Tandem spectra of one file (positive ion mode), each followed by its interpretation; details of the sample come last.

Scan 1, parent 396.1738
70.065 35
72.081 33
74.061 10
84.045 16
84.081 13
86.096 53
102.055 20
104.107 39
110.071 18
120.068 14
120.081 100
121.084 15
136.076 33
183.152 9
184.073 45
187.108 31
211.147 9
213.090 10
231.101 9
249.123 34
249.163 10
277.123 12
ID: Fragments with one fitting formula: 120.081 C8H10N+, 104.107 C5H14NO+, 102.055 C4H8NO2+, 86.096 C5H12N+, 84.081 C5H10N+, 84.045 C4H6NO+, 74.061 C3H8NO+, 72.081 C4H10N+, 70.065 C4H8N+. Possible markers: 120.081 (phenylalanine immonium), 104.107 (choline), 84.045 (glutamate or glutamine fragment). No formula scored well. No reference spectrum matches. RT = 1.5 min

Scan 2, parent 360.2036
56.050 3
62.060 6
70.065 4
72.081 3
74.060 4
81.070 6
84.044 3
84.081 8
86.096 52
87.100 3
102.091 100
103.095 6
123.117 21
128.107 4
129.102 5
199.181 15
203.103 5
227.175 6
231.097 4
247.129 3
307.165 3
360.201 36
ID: Fragments with one fitting formula: 123.117 C9H15+, 86.096 C5H12N+, 84.081 C5H10N+, 81.070 C6H9+, 62.060 C2H8NO+. Possible markers: 86.096 (leucine or isoleucine immonium). Formula candidates: C16H31N3O4P+, score 0.09. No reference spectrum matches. RT = 1.5 min

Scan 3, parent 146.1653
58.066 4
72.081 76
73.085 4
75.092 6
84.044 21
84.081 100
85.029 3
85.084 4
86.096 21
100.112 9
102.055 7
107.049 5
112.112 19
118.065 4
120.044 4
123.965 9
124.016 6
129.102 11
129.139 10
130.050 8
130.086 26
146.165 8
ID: [M+H]+ of C7H19N3; best candidate, uncertain: spermidine, NCCCCNCCCN. Some main peaks are unassigned, so the spectrum may be mixed. RT = 1.5 min

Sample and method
Species: Mus musculus
MS platform: Q-Exactive
Preparation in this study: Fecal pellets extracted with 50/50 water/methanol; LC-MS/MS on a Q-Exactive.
Time: collection 4
Genotype: LDLR knockout
Cage: 12
Extract: 50/50 water/methanol
Setting: On counter
Latitude and longitude as deposited: 32.84 N, 117.26 W
Dose: 4 weeks
Material: feces
Medium: high-fat diet
Treatment: room air control
Title: Mouse Fecal Metabolites
Tags: Mouse, Fecal, Feces
MassIVE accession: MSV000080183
